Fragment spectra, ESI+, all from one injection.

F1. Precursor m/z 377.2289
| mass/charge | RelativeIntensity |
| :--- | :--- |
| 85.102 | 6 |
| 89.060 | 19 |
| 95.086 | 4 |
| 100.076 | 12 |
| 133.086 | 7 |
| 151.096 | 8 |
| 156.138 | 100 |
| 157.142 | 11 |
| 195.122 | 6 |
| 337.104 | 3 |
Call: Low-mass fragments fit 156.138 C9H18NO+, 100.076 C5H10NO+, 89.060 C4H9O2+, 85.102 C6H13+. Commonly read as 89.060 (polyethylene glycol unit), though other structures fit. Formula candidates: C17H33N2O7+ (65% of fragment height). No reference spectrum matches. Observed at 346 s.

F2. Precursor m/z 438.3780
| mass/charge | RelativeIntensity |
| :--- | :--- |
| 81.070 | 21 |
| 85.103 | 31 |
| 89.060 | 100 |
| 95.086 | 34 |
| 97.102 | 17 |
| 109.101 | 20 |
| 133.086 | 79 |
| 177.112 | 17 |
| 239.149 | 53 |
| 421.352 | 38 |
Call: Ion formula probably C23H52NO6+. Observed at 351 s.
Assigned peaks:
  81.070 C6H9+
  95.086 C7H11+
  97.102 C7H13+
  109.101 C8H13+
  239.149 C10H23O6+
  421.352 C23H49O6+ (loss of NH3)
Chance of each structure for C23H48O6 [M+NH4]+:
  2-[2-[2-[2-(2-tridecoxyethoxy)ethoxy]ethoxy]ethoxy]ethanol, CCCCCCCCCCCCCOCCOCCOCCOCCOCCO (0.33)
  something else (0.67)

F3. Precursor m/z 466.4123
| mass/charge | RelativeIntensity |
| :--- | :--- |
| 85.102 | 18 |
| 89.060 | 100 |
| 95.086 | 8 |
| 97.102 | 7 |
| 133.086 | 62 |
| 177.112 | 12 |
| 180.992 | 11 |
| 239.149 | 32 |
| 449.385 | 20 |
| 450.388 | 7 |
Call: Tentatively CCCCCCCCCCCCCCCOCCOCCOCCOCCOCCO or a related isomer (C25H52O6, [M+NH4]+). Likely class: Organooxygen compounds. Observed at 353 s.
Assigned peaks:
  85.102 C6H13+
  95.086 C7H11+
  97.102 C7H13+
  239.149 C10H23O6+
  449.385 C25H53O6+ (loss of NH3)
Chance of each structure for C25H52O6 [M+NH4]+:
  CCCCCCCCCCCCCCCOCCOCCOCCOCCOCCO (0.52)
  something else (0.48)

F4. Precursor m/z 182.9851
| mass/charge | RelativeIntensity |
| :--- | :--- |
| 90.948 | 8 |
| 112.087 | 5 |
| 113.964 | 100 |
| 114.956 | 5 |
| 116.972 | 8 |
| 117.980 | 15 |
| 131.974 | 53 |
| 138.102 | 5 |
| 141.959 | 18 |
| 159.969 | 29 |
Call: Likely inorganic or metal-containing ion. Observed at 357 s.

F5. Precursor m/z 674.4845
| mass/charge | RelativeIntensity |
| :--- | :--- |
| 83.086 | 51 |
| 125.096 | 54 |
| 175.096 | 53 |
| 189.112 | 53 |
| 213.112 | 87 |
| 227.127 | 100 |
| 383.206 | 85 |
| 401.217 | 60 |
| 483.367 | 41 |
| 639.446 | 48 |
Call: Ion formula probably C36H68NO10+. Observed at 356 s.
Assigned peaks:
  83.086 C6H11+
  175.096 C8H15O4+
  189.112 C9H17O4+
  213.112 C11H17O4+
  227.127 C12H19O4+
  401.217 C20H33O8+
  483.367 C28H51O6+
  639.446 C36H63O9+ (loss of H2O + NH3)

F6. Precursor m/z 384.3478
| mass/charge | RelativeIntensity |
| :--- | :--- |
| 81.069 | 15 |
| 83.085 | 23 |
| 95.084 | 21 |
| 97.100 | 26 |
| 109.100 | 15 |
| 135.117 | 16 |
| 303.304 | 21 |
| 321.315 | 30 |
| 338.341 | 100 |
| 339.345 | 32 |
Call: Ion C23H46NO3+, likely [M+H]+ of C23H45NO3; structure open. This scan alone may not settle the call. Observed at 352 s.
Assigned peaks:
  81.069 C6H9+
  83.085 C6H11+
  135.117 C10H15+
  303.304 C22H39+ (loss of CH7NO3)
  321.315 C22H41O+ (loss of CH5NO2)
  338.341 C22H44NO+ (loss of CH2O2)
Chance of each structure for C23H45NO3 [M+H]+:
  23-amino-23-oxotricosanoic acid, NC(=O)CCCCCCCCCCCCCCCCCCCCCC(=O)O (0.11)
  something else (0.89)

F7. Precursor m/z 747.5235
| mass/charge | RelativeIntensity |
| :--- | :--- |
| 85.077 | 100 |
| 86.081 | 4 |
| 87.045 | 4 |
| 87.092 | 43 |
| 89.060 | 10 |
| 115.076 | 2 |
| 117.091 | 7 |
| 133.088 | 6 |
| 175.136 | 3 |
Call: Ion formula probably C38H76NaO12+. This ion alone may not settle the call. Much of the strong signal is not assigned to this ion. Observed at 369 s.

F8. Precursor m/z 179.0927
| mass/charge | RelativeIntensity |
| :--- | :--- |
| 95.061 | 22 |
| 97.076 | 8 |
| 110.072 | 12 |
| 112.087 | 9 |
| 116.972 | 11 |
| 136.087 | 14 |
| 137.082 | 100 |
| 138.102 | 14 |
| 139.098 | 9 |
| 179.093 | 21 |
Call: Ion C8H11N4O+, likely [M+H]+ of C8H10N4O; structure open. Observed at 355 s.
Assigned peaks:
  95.061 C5H7N2+ (loss of C3H4N2O)
  97.076 C5H9N2+ (loss of C3H2N2O)
  110.072 C5H8N3+ (loss of C3H3NO)
  112.087 C5H10N3+ (loss of C3HNO)
  136.087 C7H10N3+ (loss of HNCO)
  137.082 C6H9N4+ (loss of C2H2O)
  179.093 C8H11N4O+ precursor

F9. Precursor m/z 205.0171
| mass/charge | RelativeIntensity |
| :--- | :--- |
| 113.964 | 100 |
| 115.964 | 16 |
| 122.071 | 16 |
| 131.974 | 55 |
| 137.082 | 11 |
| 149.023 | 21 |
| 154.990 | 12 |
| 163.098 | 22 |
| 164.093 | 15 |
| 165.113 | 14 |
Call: Reads as iron adduct ion (FeC7H9N4+). This scan alone may not settle the call. Observed at 368 s.

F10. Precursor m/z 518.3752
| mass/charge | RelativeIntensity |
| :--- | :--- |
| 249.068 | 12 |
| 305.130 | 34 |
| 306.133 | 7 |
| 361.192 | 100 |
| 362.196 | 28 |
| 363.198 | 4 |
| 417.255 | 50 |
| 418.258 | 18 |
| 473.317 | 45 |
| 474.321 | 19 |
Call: Mass differences fit C2H7N to 473.317. Formula candidates: C31H53NO3P+ (55% of fragment height). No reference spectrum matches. Observed at 364 s.

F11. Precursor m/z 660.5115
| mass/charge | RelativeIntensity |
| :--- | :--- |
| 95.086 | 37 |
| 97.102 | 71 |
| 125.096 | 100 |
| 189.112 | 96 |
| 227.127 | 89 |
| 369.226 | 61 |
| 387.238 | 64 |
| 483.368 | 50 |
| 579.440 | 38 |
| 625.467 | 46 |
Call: Low-mass fragments fit 97.102 C7H13+, 95.086 C7H11+. No confident formula. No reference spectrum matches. Observed at 362 s.

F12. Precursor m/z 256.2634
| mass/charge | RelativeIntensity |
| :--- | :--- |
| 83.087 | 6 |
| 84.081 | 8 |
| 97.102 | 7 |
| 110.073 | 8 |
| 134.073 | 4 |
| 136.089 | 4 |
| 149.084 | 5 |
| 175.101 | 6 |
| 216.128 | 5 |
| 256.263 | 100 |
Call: Composition C16H34NO+; not identified further. Observed at 360 s.

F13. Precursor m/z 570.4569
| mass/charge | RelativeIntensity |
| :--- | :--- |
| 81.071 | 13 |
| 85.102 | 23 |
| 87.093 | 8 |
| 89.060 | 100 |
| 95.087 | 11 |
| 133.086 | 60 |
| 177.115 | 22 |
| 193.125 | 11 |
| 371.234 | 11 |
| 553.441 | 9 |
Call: Composition C29H64NO9+; not identified further. Likely class: Organooxygen compounds. This scan alone may not settle the call. Observed at 357 s.
Assigned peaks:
  81.071 C6H9+
  85.102 C6H13+
  89.060 C4H9O2+
  177.115 C11H15NO+•

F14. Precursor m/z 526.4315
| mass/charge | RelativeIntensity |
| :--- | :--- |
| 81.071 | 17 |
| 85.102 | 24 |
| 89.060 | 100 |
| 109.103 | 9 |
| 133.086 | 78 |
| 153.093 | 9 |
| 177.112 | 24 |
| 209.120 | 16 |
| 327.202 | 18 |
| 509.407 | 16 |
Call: Ion C27H60NO8+, likely [M+NH4]+ of C27H56O8; structure open. Likely class: Organooxygen compounds. Observed at 359 s.
Assigned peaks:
  81.071 C6H9+
  85.102 C6H13+
  327.202 C14H31O8+
  509.407 C27H57O8+ (loss of NH3)
Chance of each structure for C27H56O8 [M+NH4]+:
  CCCCCCCCCCCCCOCCOCCOCCOCCOCCOCCOCCO (0.19)
  CCCCCCCCCCCC(C)OCCOCCOCCOCCOCCOCCOCCO (in silico) (0.10)
  something else (0.71)

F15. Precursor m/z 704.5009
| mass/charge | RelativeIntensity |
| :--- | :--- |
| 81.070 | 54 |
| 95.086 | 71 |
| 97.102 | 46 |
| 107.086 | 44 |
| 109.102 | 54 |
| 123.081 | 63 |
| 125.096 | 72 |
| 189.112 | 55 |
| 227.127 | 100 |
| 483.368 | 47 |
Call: Low-mass fragments fit 109.102 C8H13+, 107.086 C8H11+, 97.102 C7H13+, 95.086 C7H11+, 81.070 C6H9+. No confident formula. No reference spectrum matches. Observed at 350 s.

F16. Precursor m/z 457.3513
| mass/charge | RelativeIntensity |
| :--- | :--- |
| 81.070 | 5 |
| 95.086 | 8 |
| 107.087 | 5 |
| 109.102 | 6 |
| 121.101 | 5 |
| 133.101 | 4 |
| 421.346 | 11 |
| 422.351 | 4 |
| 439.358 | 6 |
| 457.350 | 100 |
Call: Ion formula probably C24H50NaO6+. This ion alone may not settle the call. Observed at 348 s.

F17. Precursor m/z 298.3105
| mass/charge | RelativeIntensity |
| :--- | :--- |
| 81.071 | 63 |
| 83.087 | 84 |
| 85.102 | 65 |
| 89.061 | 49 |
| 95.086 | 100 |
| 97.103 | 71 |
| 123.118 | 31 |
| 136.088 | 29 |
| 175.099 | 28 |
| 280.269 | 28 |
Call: Low-mass fragments fit 95.086 C7H11+. No confident formula. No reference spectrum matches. Observed at 369 s.

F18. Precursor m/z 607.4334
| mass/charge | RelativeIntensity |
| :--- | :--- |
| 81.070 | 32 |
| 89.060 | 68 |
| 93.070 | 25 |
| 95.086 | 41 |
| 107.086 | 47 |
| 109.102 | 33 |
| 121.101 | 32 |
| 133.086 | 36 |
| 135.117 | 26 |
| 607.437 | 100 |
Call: Low-mass fragments fit 135.117 C10H15+, 109.102 C8H13+, 107.086 C8H11+, 95.086 C7H11+, 93.070 C7H9+, 89.060 C4H9O2+, 81.070 C6H9+. Commonly read as 89.060 (polyethylene glycol unit), though other structures fit. Formula candidates: C34H59N2O7+ (100% of fragment height). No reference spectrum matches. Observed at 344 s.

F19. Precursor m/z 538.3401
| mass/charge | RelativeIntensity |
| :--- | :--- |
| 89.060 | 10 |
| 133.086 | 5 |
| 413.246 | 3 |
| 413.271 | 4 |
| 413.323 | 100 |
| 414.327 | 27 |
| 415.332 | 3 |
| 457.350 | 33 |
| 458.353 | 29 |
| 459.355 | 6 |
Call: Low-mass fragments fit 89.060 C4H9O2+. No confident formula. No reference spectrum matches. Observed at 363 s.

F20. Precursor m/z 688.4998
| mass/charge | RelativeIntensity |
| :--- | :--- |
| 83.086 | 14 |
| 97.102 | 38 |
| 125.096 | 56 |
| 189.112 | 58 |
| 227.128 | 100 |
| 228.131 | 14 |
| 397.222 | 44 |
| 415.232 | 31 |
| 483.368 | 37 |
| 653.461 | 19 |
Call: Ion formula probably C37H70NO10+. Observed at 358 s.
Assigned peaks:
  83.086 C6H11+
  97.102 C7H13+
  189.112 C9H17O4+
  227.128 C12H19O4+
  415.232 C21H35O8+
  483.368 C28H51O6+
  653.461 C37H65O9+ (loss of H2O + NH3)

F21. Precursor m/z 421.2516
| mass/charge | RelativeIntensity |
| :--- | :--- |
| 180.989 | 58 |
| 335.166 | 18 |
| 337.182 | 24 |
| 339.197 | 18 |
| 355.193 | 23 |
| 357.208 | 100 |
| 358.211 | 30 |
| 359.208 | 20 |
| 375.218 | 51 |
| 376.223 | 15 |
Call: No confident formula. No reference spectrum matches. Observed at 365 s.

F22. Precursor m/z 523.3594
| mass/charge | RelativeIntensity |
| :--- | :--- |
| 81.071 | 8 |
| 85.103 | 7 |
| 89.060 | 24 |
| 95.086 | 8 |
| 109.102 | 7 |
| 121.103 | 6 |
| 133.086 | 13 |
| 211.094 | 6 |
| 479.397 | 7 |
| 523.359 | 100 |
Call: Ion formula probably C28H52NaO7+. This ion alone may not settle the call. Observed at 352 s.

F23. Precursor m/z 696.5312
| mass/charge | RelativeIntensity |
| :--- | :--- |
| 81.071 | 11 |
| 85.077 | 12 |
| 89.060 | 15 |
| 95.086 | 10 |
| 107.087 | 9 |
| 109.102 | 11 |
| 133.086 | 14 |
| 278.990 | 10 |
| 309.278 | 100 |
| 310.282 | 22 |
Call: Low-mass fragments fit 109.102 C8H13+, 95.086 C7H11+, 89.060 C4H9O2+, 85.077 C4H9N2+, 81.071 C6H9+. Commonly read as 89.060 (polyethylene glycol unit), though other structures fit. No confident formula. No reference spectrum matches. Observed at 351 s.

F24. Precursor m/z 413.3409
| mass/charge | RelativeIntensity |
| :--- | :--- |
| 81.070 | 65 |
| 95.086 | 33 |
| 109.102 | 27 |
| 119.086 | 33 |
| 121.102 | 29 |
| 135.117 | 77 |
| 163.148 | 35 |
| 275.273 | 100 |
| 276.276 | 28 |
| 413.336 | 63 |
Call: Formula candidates: C28H45O2+ (67% of fragment height). If C28H45O2+: assigned ions: 275.273 C20H35+, 163.148 C12H19+, 135.117 C10H15+, 119.086 C9H11+, 109.102 C8H13+, 95.086 C7H11+, 81.070 C6H9+. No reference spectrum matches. Observed at 360 s.

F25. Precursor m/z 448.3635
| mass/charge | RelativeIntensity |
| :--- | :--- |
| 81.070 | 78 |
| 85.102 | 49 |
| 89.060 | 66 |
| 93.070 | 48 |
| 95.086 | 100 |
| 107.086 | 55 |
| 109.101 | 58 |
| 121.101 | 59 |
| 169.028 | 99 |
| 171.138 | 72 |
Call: Low-mass fragments fit 109.101 C8H13+, 107.086 C8H11+, 95.086 C7H11+, 93.070 C7H9+, 89.060 C4H9O2+, 85.102 C6H13+, 81.070 C6H9+. Commonly read as 89.060 (polyethylene glycol unit), though other structures fit. No confident formula. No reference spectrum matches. Observed at 345 s.

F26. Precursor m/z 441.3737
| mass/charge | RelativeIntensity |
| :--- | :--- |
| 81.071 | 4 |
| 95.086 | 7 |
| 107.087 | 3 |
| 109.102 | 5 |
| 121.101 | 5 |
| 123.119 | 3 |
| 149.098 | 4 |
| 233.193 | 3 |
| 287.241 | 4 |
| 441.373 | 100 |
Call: Low-mass fragments fit 109.102 C8H13+, 95.086 C7H11+. No confident formula. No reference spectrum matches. Observed at 366 s.

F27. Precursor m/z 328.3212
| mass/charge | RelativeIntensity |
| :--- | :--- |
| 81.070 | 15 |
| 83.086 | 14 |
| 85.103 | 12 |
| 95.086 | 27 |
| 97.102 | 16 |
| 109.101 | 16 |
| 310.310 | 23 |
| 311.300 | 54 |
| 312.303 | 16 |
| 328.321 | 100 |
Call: Ion formula probably C20H42NO2+. This spectrum alone may not be enough to confirm it. Observed at 350 s.
Assigned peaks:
  81.070 C6H9+
  83.086 C6H11+
  95.086 C7H11+
  97.102 C7H13+
  109.101 C8H13+
  310.310 C20H40NO+ (loss of H2O)
  328.321 C20H42NO2+ precursor

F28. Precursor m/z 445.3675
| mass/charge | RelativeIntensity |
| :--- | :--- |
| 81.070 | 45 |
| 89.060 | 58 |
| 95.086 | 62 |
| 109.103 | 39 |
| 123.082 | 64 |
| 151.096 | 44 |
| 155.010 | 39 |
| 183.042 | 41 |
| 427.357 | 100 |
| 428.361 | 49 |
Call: Mass differences fit H2O to 427.357. Low-mass fragments fit 95.086 C7H11+, 89.060 C4H9O2+, 81.070 C6H9+. Commonly read as 89.060 (polyethylene glycol unit), though other structures fit. No confident formula. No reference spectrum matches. Observed at 359 s.

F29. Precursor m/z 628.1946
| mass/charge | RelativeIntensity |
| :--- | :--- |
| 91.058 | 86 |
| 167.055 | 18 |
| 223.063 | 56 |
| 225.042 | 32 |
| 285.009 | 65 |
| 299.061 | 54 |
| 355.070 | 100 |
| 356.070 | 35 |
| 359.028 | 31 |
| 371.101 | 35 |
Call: Likely siloxane background ion. Observed at 356 s.

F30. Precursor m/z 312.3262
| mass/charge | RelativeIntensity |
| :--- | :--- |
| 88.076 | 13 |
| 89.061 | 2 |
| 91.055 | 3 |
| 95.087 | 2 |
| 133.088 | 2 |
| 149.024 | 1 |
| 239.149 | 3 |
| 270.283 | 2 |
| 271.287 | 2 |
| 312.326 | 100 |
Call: Ion C20H42NO+, likely [M+H]+ of C20H41NO; structure open. Observed at 362 s.
Assigned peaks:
  88.076 C4H10NO+
  312.326 C20H42NO+ precursor
Chance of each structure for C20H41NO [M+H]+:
  N-octadecylacetamide, CCCCCCCCCCCCCCCCCCNC(C)=O (0.05)
  4-hexadecylmorpholine, CCCCCCCCCCCCCCCCN1CCOCC1 (0.05)
  N-hexadecylbutanamide, CCCCCCCCCCCCCCCCNC(=O)CCC (0.04)
  something else (0.86)

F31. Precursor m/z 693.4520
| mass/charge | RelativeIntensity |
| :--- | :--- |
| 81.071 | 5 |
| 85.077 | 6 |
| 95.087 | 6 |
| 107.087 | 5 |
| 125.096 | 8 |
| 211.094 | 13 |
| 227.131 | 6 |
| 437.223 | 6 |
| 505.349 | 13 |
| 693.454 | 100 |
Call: Composition C37H66NaO10+; not identified further. This ion alone may not settle the call. Observed at 359 s.

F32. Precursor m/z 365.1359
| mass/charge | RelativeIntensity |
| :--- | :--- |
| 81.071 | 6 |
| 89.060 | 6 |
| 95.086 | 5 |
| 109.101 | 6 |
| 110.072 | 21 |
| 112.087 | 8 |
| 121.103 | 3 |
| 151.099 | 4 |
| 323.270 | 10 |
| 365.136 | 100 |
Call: Ion formula probably C20H22NaO5+. Observed at 351 s.

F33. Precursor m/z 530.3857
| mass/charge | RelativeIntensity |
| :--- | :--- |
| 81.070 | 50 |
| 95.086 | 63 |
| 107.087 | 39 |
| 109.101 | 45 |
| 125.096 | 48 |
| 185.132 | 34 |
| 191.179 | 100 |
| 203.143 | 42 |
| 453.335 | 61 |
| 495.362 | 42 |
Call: Ion formula probably C32H52NO5+. Observed at 349 s.
Assigned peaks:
  81.070 C6H9+
  95.086 C7H11+
  109.101 C8H13+
  185.132 C14H17+
  191.179 C14H23+
  203.143 C14H19O+
  453.335 C30H45O3+ (loss of C2H7NO2)

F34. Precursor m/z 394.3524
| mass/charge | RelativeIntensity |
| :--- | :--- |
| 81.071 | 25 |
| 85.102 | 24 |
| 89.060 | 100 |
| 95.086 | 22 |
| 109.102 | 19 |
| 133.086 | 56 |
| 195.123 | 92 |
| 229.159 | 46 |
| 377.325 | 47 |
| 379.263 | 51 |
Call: Ion formula probably C21H48NO5+. Observed at 349 s.
Assigned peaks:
  81.071 C6H9+
  85.102 C6H13+
  95.086 C7H11+
  109.102 C8H13+
  195.123 C8H19O5+
  377.325 C21H45O5+ (loss of NH3)
Chance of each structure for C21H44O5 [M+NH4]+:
  2-[2-[2-(2-tridecoxyethoxy)ethoxy]ethoxy]ethanol, CCCCCCCCCCCCCOCCOCCOCCOCCO (0.31)
  2-[2-[2-[2-(11-methyldodecoxy)ethoxy]ethoxy]ethoxy]ethanol, CC(C)CCCCCCCCCCOCCOCCOCCOCCO (0.05)
  something else (0.64)

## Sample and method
Organism: Homo sapiens
Instrument: Q Exactive
Material: skin swab
Study: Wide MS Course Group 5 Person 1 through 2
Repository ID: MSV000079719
